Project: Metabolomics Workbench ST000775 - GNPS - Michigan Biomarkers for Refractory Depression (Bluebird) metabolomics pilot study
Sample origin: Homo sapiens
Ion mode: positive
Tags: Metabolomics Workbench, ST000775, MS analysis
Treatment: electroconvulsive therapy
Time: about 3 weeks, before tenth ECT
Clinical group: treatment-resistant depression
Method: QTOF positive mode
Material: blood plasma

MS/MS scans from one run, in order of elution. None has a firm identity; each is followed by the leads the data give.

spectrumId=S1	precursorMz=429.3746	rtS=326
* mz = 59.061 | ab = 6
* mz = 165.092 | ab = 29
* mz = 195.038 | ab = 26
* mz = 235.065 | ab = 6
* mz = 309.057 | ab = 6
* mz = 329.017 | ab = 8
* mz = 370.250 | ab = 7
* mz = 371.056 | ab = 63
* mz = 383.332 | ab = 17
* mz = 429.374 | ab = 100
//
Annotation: Mass differences fit C2H6O to 383.332. Low-mass fragments fit 165.092 C10H13O2+. No formula scored well. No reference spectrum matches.

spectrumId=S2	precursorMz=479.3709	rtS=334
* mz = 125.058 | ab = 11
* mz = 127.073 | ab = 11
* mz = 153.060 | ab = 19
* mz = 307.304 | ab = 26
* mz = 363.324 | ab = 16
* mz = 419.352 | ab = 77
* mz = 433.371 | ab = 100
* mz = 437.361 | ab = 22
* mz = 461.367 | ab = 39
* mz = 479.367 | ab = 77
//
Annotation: Mass differences fit C2H2O to 437.361, C2H4O2 to 419.352. No formula scored well. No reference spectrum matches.

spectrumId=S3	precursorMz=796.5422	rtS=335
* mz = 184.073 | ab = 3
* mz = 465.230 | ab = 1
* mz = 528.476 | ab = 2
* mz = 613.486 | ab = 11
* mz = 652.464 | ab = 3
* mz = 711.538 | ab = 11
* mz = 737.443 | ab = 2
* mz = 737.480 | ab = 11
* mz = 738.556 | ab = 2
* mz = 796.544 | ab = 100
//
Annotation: Composition C42H80NNaO9P+; not identified further.

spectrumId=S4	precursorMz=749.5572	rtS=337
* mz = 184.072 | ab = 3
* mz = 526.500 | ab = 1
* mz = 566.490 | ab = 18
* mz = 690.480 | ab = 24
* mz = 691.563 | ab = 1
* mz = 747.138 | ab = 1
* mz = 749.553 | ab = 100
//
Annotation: Composition C41H79N2NaO6P+; not identified further.

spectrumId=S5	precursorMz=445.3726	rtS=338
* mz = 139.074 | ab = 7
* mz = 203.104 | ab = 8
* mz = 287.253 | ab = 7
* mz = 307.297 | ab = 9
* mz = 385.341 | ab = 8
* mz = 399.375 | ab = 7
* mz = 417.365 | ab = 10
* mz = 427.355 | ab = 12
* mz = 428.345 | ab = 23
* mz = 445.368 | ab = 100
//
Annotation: Mass differences fit NH3 to 428.345. No formula scored well. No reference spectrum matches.

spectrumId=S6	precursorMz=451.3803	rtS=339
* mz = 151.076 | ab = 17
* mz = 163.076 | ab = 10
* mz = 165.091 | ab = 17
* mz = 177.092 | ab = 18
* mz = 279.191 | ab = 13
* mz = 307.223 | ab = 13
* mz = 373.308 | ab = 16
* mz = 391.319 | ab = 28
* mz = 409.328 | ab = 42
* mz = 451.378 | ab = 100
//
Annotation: No formula scored well. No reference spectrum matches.

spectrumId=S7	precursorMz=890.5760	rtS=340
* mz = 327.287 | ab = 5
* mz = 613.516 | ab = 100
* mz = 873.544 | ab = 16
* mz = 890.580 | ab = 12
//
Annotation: Tentative composition C46H85NO13P+. Another ion of the same compound would help confirm this.

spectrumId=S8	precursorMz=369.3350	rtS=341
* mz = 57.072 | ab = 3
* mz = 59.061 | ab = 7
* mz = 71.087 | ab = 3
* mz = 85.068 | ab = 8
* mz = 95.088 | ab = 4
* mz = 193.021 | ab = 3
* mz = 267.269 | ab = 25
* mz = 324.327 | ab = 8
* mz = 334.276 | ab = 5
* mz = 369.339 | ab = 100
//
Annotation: Low-mass fragments fit 71.087 C5H11+. No formula scored well. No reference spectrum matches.
